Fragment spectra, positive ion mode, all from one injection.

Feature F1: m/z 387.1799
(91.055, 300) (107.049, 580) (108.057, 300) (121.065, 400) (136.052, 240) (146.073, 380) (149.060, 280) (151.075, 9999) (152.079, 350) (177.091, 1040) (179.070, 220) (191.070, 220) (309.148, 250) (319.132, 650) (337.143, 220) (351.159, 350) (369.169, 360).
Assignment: [M+H]+ of C22H26O6; best candidate, uncertain: Arctigenin methyl ether, COc1ccc(CC2COC(=O)C2Cc2ccc(OC)c(OC)c2)cc1OC. Likely class: Furanoid lignans. Collision energy 27.5.
Ranked candidates for C22H26O6 [M+H]+: 0.53 Arctigenin methyl ether, COc1ccc(CC2COC(=O)C2Cc2ccc(OC)c(OC)c2)cc1OC; 0.47 not listed
Assigned peaks: 107.049 C7H7O+; 121.065 C8H9O+; 151.075 C9H11O2+; 177.091 C11H13O2+; 319.132 C21H19O3+

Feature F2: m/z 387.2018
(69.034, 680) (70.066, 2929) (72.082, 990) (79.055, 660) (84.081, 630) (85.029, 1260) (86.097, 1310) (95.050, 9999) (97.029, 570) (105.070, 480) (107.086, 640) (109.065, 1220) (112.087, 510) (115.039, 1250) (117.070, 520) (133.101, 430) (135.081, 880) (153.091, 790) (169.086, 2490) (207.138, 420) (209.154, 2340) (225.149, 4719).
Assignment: Precursor loses C6H10O5 to 225.149. Small ions: 135.081 C9H11O+, 117.070 C9H9+, 115.039 C5H7O3+, 112.087 C5H10N3+, 109.065 C7H9O+, 107.086 C8H11+, 97.029 C5H5O2+, 95.050 C6H7O+, 85.029 C4H5O2+, 84.081 C5H10N+. No formula scored well. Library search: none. Collision energy 27.5.

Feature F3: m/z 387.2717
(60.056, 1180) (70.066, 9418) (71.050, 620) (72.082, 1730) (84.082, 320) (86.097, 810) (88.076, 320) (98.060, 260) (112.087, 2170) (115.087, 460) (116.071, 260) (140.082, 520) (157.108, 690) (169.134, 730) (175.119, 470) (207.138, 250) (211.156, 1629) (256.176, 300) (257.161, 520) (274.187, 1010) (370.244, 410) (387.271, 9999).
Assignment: Likely formula C17H34N6O4 ([M+H]+, ion C17H35N6O4+). Collision energy 27.5.
Ranked candidates for C17H34N6O4 [M+H]+: 0.17 Arg-Val-Ile, CCC(C)C(NC(=O)C(NC(=O)C(N)CCCN=C(N)N)C(C)C)C(=O)O; 0.09 Arg-Val-Leu, CC(C)CC(NC(=O)C(NC(=O)C(N)CCCN=C(N)N)C(C)C)C(=O)O; 0.74 not listed
Assigned peaks: 70.066 C4H8N+; 71.050 C4H7O+; 72.082 C4H10N+; 86.097 C5H12N+; 112.087 C5H10N3+; 115.087 C5H11N2O+; 140.082 C6H10N3O+; 157.108 C6H13N4O+; 169.134 C9H17N2O+; 175.119 C6H15N4O2+; 211.156 C10H19N4O+; 257.161 C11H21N4O3+; 274.187 C11H24N5O3+; 370.244 C17H32N5O4+; 387.271 precursor

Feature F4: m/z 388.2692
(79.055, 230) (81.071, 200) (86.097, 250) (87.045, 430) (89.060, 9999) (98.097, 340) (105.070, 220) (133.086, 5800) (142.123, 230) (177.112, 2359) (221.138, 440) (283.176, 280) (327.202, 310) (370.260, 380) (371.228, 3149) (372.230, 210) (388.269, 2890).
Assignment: Small ions: 133.086 C6H13O3+, 89.060 C4H9O2+. Often a marker: 133.086 (polyethylene glycol unit), 89.060 (polyethylene glycol unit); isomers are possible. No formula scored well. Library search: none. Collision energy 27.5.

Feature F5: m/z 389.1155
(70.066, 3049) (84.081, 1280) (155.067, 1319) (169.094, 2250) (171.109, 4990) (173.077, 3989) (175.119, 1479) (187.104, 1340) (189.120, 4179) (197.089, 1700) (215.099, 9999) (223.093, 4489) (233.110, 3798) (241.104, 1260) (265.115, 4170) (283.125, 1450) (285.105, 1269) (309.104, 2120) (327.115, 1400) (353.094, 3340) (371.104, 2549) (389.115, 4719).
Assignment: Precursor loses H2O to 371.104, 2 H2O to 353.094. No formula scored well. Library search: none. Collision energy 27.5.

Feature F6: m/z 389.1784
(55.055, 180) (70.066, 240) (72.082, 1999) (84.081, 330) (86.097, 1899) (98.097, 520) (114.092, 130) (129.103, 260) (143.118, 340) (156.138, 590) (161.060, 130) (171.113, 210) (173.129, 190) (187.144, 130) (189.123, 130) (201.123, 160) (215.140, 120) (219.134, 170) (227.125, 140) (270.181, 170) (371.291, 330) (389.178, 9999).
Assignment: Small ions: 173.129 C8H17N2O2+, 171.113 C8H15N2O2+, 156.138 C9H18NO+, 143.118 C7H15N2O+, 129.103 C6H13N2O+, 114.092 C6H12NO+, 98.097 C6H12N+, 86.097 C5H12N+, 84.081 C5H10N+. Often a marker: 86.097 (leucine or isoleucine immonium), 84.081 (lysine or pipecolate immonium); isomers are possible. No formula scored well. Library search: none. Collision energy 27.5.

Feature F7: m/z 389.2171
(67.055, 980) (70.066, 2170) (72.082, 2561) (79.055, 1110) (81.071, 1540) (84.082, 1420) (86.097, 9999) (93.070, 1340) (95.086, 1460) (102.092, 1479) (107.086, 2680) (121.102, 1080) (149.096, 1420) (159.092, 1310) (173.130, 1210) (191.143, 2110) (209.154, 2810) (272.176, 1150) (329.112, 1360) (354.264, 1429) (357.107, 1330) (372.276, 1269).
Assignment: Precursor loses C6H12O6 to 209.154. Small ions: 159.092 C10H11N2+, 149.096 C10H13O+, 121.102 C9H13+, 107.086 C8H11+, 102.092 C5H12NO+, 95.086 C7H11+, 93.070 C7H9+, 86.097 C5H12N+. Often a marker: 86.097 (leucine or isoleucine immonium); isomers are possible. No formula scored well. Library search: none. Collision energy 27.5.

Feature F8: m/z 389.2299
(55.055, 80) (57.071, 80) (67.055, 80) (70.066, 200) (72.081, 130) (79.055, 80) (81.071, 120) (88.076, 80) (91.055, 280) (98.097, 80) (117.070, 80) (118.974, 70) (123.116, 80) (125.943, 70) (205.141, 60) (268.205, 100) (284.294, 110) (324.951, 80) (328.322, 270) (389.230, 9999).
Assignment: Small ions: 117.070 C9H9+, 98.097 C6H12N+, 91.055 C7H7+, 88.076 C4H10NO+, 79.055 C6H7+, 72.081 C4H10N+. Often a marker: 91.055 (benzyl or tropylium); isomers are possible. No formula scored well. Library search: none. Collision energy 27.5.

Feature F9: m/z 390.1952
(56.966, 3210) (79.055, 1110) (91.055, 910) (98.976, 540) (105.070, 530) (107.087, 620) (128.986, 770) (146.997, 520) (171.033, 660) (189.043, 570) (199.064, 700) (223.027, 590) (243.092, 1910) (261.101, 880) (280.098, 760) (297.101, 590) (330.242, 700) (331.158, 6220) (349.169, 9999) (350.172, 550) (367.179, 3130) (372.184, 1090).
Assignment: Precursor loses H2O to 372.184. Small ions: 105.070 C8H9+. No formula scored well. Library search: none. Collision energy 27.5.

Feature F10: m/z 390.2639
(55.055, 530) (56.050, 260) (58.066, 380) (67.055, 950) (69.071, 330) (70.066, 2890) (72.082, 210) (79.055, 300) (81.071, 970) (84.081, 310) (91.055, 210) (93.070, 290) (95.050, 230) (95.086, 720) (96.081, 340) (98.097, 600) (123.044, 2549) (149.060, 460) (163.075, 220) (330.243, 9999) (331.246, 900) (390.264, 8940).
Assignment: Likely formula C23H35NO4 ([M+H]+, ion C23H36NO4+). Collision energy 27.5.
Assigned peaks: 55.055 C4H7+; 67.055 C5H7+; 70.066 C4H8N+; 81.071 C6H9+; 95.086 C7H11+; 98.097 C6H12N+; 123.044 C7H7O2+; 149.060 C9H9O2+; 330.243 C21H32NO2+; 390.264 precursor

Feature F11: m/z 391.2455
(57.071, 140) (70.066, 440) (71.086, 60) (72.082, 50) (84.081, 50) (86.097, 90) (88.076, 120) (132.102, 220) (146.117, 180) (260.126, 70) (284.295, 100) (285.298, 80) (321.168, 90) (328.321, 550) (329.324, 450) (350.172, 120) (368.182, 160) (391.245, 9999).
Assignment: Small ions: 146.117 C7H16NO2+, 132.102 C6H14NO2+, 88.076 C4H10NO+, 84.081 C5H10N+. No formula scored well. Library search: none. Collision energy 27.5.

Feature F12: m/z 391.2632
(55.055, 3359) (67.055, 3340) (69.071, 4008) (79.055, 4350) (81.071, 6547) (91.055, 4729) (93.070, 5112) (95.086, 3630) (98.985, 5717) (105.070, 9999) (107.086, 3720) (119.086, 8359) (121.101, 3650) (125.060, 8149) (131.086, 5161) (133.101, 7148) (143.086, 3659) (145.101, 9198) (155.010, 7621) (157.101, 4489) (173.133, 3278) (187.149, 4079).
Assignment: Tentative formulas, best first: C27H35O2+ 0.56. If C27H35O2+: fragments: 187.149 C14H19+, 173.133 C13H17+, 157.101 C12H13+, 145.101 C11H13+, 143.086 C11H11+, 133.101 C10H13+, 131.086 C10H11+, 125.060 C7H9O2+, 121.101 C9H13+, 119.086 C9H11+, 107.086 C8H11+, 105.070 C8H9+, 95.086 C7H11+, 93.070 C7H9+, 91.055 C7H7+, 81.071 C6H9+, 79.055 C6H7+, 69.071 C5H9+, 67.055 C5H7+, 55.055 C4H7+. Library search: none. Collision energy 27.5.

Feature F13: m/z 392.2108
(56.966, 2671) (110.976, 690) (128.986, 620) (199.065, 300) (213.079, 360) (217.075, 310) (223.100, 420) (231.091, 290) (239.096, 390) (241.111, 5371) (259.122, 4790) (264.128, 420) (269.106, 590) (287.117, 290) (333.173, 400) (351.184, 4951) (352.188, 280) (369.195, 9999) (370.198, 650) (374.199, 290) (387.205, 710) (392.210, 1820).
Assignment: Likely calcium adduct ion: CaC17H37N2O3Cl+. Collision energy 27.5.

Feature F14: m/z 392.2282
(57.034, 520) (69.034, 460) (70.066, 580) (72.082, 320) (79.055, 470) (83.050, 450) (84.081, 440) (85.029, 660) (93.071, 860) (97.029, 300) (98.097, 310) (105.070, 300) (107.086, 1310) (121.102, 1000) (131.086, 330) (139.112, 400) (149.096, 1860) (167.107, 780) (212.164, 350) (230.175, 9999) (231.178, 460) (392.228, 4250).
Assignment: Likely formula C18H33NO8 ([M+H]+, ion C18H34NO8+). Collision energy 27.5.
Assigned peaks: 57.034 C3H5O+; 69.034 C4H5O+; 70.066 C4H8N+; 79.055 C6H7+; 83.050 C5H7O+; 84.081 C5H10N+; 85.029 C4H5O2+; 93.071 C7H9+; 107.086 C8H11+; 121.102 C9H13+; 139.112 C9H15O+; 149.096 C10H13O+; 167.107 C10H15O2+; 230.175 C12H24NO3+; 392.228 precursor

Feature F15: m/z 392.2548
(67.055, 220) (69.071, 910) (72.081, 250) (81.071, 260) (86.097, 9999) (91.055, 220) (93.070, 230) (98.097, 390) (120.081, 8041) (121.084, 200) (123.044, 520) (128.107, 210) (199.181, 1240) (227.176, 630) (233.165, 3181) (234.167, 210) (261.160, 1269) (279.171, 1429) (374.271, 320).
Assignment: Tentatively Phe-Leu-Ile, CCC(C)C(NC(=O)C(CC(C)C)NC(=O)C(N)Cc1ccccc1)C(=O)O or a related isomer (C21H33N3O4, [M+H]+). Collision energy 27.5.
Assigned peaks: 69.071 C5H9+; 86.097 C5H12N+; 120.081 C8H10N+; 123.044 C7H7O2+; 199.181 C11H23N2O+; 227.176 C12H23N2O2+; 233.165 C14H21N2O+; 261.160 C15H21N2O2+; 279.171 C15H23N2O3+

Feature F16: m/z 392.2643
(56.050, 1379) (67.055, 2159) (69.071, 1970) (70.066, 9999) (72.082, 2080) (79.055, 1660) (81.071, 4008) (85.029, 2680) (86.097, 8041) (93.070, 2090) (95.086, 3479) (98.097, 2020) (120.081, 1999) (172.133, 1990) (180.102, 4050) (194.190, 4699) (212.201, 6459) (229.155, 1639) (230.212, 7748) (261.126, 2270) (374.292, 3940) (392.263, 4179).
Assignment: Likely formula C19H37NO7 ([M+H]+, ion C19H38NO7+). Collision energy 27.5.
Assigned peaks: 56.050 C3H6N+; 67.055 C5H7+; 69.071 C5H9+; 70.066 C4H8N+; 72.082 C4H10N+; 79.055 C6H7+; 81.071 C6H9+; 85.029 C4H5O2+; 86.097 C5H12N+; 93.070 C7H9+; 95.086 C7H11+; 98.097 C6H12N+; 120.081 C8H10N+; 172.133 C9H18NO2+; 180.102 C10H14NO2+; 194.190 C13H24N+; 212.201 C13H26NO+; 230.212 C13H28NO2+; 392.263 precursor

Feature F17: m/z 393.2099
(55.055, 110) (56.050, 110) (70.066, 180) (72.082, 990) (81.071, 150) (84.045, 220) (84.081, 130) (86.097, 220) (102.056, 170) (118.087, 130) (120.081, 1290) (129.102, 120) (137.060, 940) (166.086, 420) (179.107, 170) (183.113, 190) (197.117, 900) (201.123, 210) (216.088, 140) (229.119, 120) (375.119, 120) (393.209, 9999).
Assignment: Small ions: 129.102 C6H13N2O+, 120.081 C8H10N+, 118.087 C5H12NO2+, 102.056 C4H8NO2+, 86.097 C5H12N+, 84.081 C5H10N+, 84.045 C4H6NO+. Often a marker: 120.081 (phenylalanine immonium), 86.097 (leucine or isoleucine immonium), 84.045 (glutamate or glutamine fragment); isomers are possible. No formula scored well. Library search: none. Collision energy 27.5.

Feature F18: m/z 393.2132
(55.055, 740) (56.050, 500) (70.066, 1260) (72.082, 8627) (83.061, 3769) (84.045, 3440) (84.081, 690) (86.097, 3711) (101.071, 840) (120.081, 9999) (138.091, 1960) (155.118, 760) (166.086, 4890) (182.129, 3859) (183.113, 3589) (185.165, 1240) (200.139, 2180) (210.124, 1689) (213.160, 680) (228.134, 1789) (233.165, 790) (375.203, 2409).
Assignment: Tentatively Gln-Val-Phe, CC(C)C(NC(=O)C(N)CCC(N)=O)C(=O)NC(Cc1ccccc1)C(=O)O or a related isomer (C19H28N4O5, [M+H]+). Collision energy 27.5.
Ranked candidates for C19H28N4O5 [M+H]+: 0.52 Gln-Val-Phe, CC(C)C(NC(=O)C(N)CCC(N)=O)C(=O)NC(Cc1ccccc1)C(=O)O; 0.48 not listed
Assigned peaks: 55.055 C4H7+; 56.050 C3H6N+; 70.066 C4H8N+; 72.082 C4H10N+; 83.061 C4H7N2+; 84.045 C4H6NO+; 84.081 C5H10N+; 86.097 C5H12N+; 101.071 C4H9N2O+; 120.081 C8H10N+; 138.091 C8H12NO+; 155.118 C8H15N2O+; 166.086 C9H12NO2+; 182.129 C9H16N3O+; 183.113 C9H15N2O2+; 185.165 C10H21N2O+; 200.139 C9H18N3O2+; 210.124 C10H16N3O2+; 213.160 C11H21N2O2+; 228.134 C10H18N3O3+; 233.165 C14H21N2O+; 375.203 C19H27N4O4+

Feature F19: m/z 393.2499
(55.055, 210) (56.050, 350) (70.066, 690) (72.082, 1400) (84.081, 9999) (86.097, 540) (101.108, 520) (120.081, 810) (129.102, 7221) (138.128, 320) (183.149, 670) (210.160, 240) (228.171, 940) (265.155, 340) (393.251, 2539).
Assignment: Likely Val-Lys-Phe, CC(C)C(N)C(=O)NC(CCCCN)C(=O)NC(Cc1ccccc1)C(=O)O or a close isomer (C20H32N4O4, [M+H]+). Collision energy 27.5.
Ranked candidates for C20H32N4O4 [M+H]+: 0.73 Val-Lys-Phe, CC(C)C(N)C(=O)NC(CCCCN)C(=O)NC(Cc1ccccc1)C(=O)O; 0.27 not listed
Assigned peaks: 70.066 C4H8N+; 72.082 C4H10N+; 84.081 C5H10N+; 86.097 C5H12N+; 101.108 C5H13N2+; 120.081 C8H10N+; 129.102 C6H13N2O+; 183.149 C10H19N2O+; 228.171 C11H22N3O2+; 393.251 precursor

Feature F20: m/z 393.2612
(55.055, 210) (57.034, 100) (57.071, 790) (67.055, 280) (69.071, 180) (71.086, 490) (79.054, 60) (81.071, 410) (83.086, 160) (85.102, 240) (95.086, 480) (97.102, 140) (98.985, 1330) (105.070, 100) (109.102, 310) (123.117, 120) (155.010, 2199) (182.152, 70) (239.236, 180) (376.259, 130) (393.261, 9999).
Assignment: Small ions: 123.117 C9H15+, 109.102 C8H13+, 97.102 C7H13+, 95.086 C7H11+, 85.102 C6H13+. No formula scored well. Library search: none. Collision energy 27.5.

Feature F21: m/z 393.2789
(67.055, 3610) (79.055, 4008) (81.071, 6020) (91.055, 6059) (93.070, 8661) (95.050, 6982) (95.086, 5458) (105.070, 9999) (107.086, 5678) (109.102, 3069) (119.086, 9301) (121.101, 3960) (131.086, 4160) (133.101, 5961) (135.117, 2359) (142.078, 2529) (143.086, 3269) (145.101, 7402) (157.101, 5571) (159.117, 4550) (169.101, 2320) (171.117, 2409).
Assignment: Likely formula C27H36O2 ([M+H]+, ion C27H37O2+). Likely class: Prenol lipids. Collision energy 27.5.
Ranked candidates for C27H36O2 [M+H]+: 0.37 3-hydroxy-10'-apo-alpha-carotenal, CC(C=CC=O)=CC=CC=C(C)C=CC=C(C)C=CC1C(C)=CC(O)CC1(C)C; 0.63 not listed
Assigned peaks: 67.055 C5H7+; 79.055 C6H7+; 81.071 C6H9+; 91.055 C7H7+; 93.070 C7H9+; 95.050 C6H7O+; 95.086 C7H11+; 105.070 C8H9+; 107.086 C8H11+; 109.102 C8H13+; 119.086 C9H11+; 121.101 C9H13+; 131.086 C10H11+; 133.101 C10H13+; 135.117 C10H15+; 142.078 C11H10+•; 143.086 C11H11+; 145.101 C11H13+; 157.101 C12H13+; 159.117 C12H15+; 169.101 C13H13+; 171.117 C13H15+

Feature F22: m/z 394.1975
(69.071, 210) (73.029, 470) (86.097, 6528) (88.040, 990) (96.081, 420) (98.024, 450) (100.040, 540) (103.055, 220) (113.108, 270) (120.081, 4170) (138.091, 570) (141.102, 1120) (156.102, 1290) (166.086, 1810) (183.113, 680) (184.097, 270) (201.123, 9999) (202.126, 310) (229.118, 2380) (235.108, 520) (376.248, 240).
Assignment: Tentatively Asp-Ile-Phe, CCC(C)C(NC(=O)C(N)CC(=O)O)C(=O)NC(Cc1ccccc1)C(=O)O or a related isomer (C19H27N3O6, [M+H]+). Collision energy 27.5.
Ranked candidates for C19H27N3O6 [M+H]+: 0.52 Asp-Ile-Phe, CCC(C)C(NC(=O)C(N)CC(=O)O)C(=O)NC(Cc1ccccc1)C(=O)O; 0.07 Asp-Leu-Phe, CC(C)CC(NC(=O)C(N)CC(=O)O)C(=O)NC(Cc1ccccc1)C(=O)O; 0.41 not listed
Assigned peaks: 73.029 C3H5O2+; 86.097 C5H12N+; 88.040 C3H6NO2+; 96.081 C6H10N+; 98.024 C4H4NO2+; 100.040 C4H6NO2+; 120.081 C8H10N+; 138.091 C8H12NO+; 141.102 C7H13N2O+; 156.102 C8H14NO2+; 166.086 C9H12NO2+; 183.113 C9H15N2O2+; 201.123 C9H17N2O3+; 229.118 C10H17N2O4+; 235.108 C12H15N2O3+

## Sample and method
Study organism: Pinellia ternata
Acquired on: Q Exactive
Project: Reference metabolome of Pinellia ternata, several tissues, redundant spectra removed
